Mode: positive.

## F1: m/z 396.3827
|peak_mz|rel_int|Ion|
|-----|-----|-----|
|310.347|100|C21H44N+ (loss of C4H6O2)|
|394.408|29||
|328.360|18|C21H46NO+ (loss of C4H4O)|
|311.355|17||
|380.425|17||
|282.317|16|C19H40N+ (loss of C6H10O2)|
|354.371|15||
|283.320|13||
|340.353|12||
|272.296|12|C17H38NO+ (loss of C8H12O)|
|244.268|9||
|338.379|7|C23H48N+ (loss of C2H2O2)|
|300.325|7||
|284.328|6||
|254.281|6||
|366.391|6||
|201.125|6||
|339.373|6||
|197.118|6||
|180.109|5||
|311.321|5||
|191.038|5||
|245.255|5||
|273.309|5||
|169.044|4||
|311.288|4||
|335.221|4||
|394.197|4||
|321.125|4||
|336.367|4||
|170.189|4||
|237.117|4||
|352.369|4||
ID: Ion formula probably C25H50NO2+. A better scan would help confirm this. (p = 0.88). Retention 9.8 min.

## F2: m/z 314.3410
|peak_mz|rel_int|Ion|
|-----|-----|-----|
|282.318|100|C19H40N+ (loss of CH4O)|
|283.319|13||
|227.259|10||
|244.261|9||
|226.255|8|C15H32N+ (loss of C5H12O)|
|314.341|8|C20H44NO+ precursor|
|240.272|7||
|184.206|6|C12H26N+ (loss of C8H18O)|
|156.180|5||
|268.305|5||
|111.128|4||
|212.234|4||
|312.341|3||
|254.287|3||
|171.074|3||
|97.104|3||
|199.228|3||
|124.088|3||
|160.126|3||
|142.162|3||
|245.221|3||
|279.100|3||
|211.117|3||
|189.164|3||
|173.134|3||
ID: Ion formula probably C20H44NO+. A better scan would help confirm this. (p = 0.79). Retention 9.8 min.

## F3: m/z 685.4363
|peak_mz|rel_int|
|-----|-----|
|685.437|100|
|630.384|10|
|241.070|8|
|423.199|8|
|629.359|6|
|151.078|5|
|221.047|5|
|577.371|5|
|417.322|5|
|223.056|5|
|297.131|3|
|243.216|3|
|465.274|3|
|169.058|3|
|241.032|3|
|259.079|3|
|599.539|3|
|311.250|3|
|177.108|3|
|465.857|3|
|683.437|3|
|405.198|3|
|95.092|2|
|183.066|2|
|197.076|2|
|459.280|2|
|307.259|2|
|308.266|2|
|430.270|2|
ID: Ion formula C42H63NaO4P+; adduct and structure open. This ion alone may not settle the call. Retention 9.9 min.

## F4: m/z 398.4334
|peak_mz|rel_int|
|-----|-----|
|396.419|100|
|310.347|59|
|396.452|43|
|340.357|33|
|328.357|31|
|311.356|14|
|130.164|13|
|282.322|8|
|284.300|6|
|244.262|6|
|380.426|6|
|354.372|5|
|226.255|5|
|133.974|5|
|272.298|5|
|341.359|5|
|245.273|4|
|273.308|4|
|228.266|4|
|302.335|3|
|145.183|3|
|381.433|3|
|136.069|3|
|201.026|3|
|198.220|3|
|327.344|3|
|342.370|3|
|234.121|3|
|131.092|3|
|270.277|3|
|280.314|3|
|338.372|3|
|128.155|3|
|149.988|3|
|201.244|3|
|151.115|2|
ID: Ion formula probably C26H56NO+. A better scan would help confirm this. Retention 9.8 min.

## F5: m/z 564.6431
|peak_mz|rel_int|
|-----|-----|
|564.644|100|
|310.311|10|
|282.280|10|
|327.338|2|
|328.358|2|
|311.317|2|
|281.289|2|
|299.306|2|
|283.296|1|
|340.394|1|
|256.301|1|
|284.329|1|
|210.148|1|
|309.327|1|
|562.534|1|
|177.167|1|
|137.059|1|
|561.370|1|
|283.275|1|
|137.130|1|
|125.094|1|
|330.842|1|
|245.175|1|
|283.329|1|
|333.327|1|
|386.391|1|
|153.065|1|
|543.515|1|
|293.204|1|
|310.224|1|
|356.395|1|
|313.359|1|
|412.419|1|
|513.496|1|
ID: Ion formula probably C39H82N+. Retention 9.6 min.

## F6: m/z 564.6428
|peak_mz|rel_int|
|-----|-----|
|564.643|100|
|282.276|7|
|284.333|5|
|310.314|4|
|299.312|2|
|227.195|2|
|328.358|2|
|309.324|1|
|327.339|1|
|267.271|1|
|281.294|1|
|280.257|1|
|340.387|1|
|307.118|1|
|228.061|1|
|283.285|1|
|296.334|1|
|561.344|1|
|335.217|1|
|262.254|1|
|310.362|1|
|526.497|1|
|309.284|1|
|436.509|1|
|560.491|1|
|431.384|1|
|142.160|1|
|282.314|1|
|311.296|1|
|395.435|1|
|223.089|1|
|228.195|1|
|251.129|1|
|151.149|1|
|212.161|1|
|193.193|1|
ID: Ion formula probably C39H82N+. Retention 9.6 min.

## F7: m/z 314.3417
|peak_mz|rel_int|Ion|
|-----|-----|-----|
|282.319|100|C19H40N+ (loss of CH4O)|
|283.324|28||
|226.255|22|C15H32N+ (loss of C5H12O)|
|314.340|14|C20H44NO+ precursor|
|312.372|13||
|198.235|11||
|114.129|10|C7H16N+|
|160.171|10|C9H22NO+ (loss of C11H22)|
|312.322|10||
|244.265|9|C15H34NO+ (loss of C5H10)|
|268.300|8|C18H38N+ (loss of C2H6O)|
|233.050|7||
|254.289|7||
|100.116|7||
|174.077|6||
|189.112|6||
|269.302|6||
|282.095|6||
|284.312|6||
|156.176|6|C10H22N+ (loss of C10H22O)|
|118.119|5||
|253.111|5||
|158.162|5||
|187.154|5||
|175.114|5||
ID: C20H44NO+; most likely C20H43NO as [M+H]+. No structure assigned. (p = 0.86). Retention 9.8 min.

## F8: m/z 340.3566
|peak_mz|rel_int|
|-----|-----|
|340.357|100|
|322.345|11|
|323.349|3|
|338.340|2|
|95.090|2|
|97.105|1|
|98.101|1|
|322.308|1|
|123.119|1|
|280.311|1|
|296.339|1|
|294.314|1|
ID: Ion formula probably C22H46NO+. A better scan would help confirm this. Retention 9.4 min.

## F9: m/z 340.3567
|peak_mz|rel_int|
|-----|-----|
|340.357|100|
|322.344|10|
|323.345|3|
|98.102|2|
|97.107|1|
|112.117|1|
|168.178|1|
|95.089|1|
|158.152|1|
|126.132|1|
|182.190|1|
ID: Ion formula C22H46NO+; adduct and structure open. A better scan would help confirm this. Retention 9.5 min.

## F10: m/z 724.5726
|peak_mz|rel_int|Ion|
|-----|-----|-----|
|206.193|100|C14H24N+|
|234.225|50||
|207.196|44||
|544.509|36||
|661.430|25||
|337.273|23|C21H37O3+|
|339.291|19|C21H39O3+|
|549.325|15||
|290.142|14|C16H20NO4+|
|335.259|11|C21H35O3+|
|184.074|10|C9H12O4+•|
|169.059|10||
|387.261|9||
|607.378|9||
|724.574|9|C42H78NO8+ precursor|
|663.451|9||
|585.527|8|C39H69O3+ (loss of C3H9NO5)|
|685.427|8||
|608.388|8||
|551.315|8||
|388.254|8||
|355.199|8||
|623.394|8||
|340.283|7||
|685.473|7||
|493.234|7||
|553.348|7||
|235.213|7||
|308.151|7|C16H22NO5+|
|223.094|7||
|153.057|6||
|149.142|6||
|190.181|6|C10H24NO2+|
|182.084|6||
|97.107|6||
|208.142|6||
ID: Ion formula probably C42H78NO8+. (p = 0.74). Retention 9.2 min.

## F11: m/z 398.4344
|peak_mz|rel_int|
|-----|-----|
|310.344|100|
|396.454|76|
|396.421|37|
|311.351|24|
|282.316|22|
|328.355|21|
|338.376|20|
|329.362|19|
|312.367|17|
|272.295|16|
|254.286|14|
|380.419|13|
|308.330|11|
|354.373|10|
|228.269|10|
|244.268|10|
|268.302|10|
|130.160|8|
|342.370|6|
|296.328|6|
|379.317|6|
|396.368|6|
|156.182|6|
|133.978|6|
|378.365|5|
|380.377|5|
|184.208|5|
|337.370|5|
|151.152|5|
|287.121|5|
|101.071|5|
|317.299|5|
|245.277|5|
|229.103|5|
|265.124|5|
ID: Ion formula probably C26H56NO+. Retention 9.8 min.

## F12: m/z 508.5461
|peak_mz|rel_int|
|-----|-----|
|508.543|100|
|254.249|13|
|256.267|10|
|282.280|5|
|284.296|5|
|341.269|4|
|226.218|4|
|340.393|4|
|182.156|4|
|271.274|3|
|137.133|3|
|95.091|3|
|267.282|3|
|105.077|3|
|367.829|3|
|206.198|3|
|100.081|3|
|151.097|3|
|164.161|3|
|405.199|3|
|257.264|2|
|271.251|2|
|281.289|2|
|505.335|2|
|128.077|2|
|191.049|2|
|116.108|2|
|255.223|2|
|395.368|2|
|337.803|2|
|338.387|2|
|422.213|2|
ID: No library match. No confident formula. By mass alone: 137.133 C10H17+, 116.108 C6H14NO+. Retention 9.8 min.

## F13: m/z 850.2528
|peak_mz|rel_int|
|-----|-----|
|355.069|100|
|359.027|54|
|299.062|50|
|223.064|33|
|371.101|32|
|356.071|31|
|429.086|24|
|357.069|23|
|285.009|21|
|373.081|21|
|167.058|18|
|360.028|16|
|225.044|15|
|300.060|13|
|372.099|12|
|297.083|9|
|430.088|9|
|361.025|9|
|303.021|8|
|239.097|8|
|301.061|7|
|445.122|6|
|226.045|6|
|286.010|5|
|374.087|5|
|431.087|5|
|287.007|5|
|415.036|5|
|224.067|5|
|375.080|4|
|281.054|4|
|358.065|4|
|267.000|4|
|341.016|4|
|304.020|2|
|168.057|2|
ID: Likely siloxane background ion. (p = 0.95). Retention 9.4 min.

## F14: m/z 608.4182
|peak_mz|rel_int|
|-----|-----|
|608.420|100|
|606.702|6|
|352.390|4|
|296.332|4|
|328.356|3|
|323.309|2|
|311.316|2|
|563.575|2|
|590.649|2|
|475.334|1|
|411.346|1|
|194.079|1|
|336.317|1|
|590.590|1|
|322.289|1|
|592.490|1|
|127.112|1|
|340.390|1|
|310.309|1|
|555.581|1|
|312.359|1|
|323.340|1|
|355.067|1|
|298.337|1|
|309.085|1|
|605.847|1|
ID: Ion formula probably C36H60NNaO3P+. This ion alone may not settle the call. Retention 9.7 min.

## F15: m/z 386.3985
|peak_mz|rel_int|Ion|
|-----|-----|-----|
|282.316|100|C19H40N+ (loss of C5H12O2)|
|300.326|95|C19H42NO+ (loss of C5H10O)|
|284.331|75|C19H42N+ (loss of C5H10O2)|
|338.374|18||
|285.334|15||
|368.386|15||
|301.332|9||
|283.320|9||
|384.425|7||
|254.286|5|C17H36N+ (loss of C7H16O2)|
|369.393|4||
|280.300|4||
|226.251|4||
|109.112|3||
|368.328|3||
|142.166|3||
|227.063|3||
|296.325|2||
|288.204|2||
|338.699|2||
|159.113|2||
|286.345|2||
|301.308|2||
|164.033|2||
|212.240|2||
|225.039|2||
|341.411|2||
|264.134|2||
|233.107|2||
|116.112|2||
ID: C24H52NO2+; most likely C24H51NO2 as [M+H]+. No structure assigned. (p = 0.71). Retention 9.4 min.

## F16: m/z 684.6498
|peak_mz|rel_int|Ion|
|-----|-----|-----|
|282.279|100|C18H36NO+|
|264.270|41|C18H34N+|
|300.289|40|C18H38NO2+|
|666.640|24|C42H84NO4+ (loss of H2O)|
|283.282|17||
|265.254|15|C18H33O+|
|667.642|13||
|252.268|9||
|648.629|9|C42H82NO3+ (loss of 2 H2O)|
|355.068|8||
|384.381|6||
|223.062|6||
|299.061|6||
|266.255|6||
|649.642|5||
|270.278|5||
|301.289|5|C22H37+|
|668.639|5||
|225.043|4||
|359.025|3||
|285.018|3||
|254.284|3||
|319.303|3||
|109.105|3||
|366.382|2||
|303.018|2||
|684.640|2||
ID: A weak lead: Cer 42:0;O4, C42H85NO5, [M+H]+. (p = 0.52). Retention 9.2 min.

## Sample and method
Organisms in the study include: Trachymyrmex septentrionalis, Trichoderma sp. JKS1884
MS platform: maXis
This injection: time: day 4; material: ants; extract: dichloromethane:methanol 2:1; treatment: PBS control
Project: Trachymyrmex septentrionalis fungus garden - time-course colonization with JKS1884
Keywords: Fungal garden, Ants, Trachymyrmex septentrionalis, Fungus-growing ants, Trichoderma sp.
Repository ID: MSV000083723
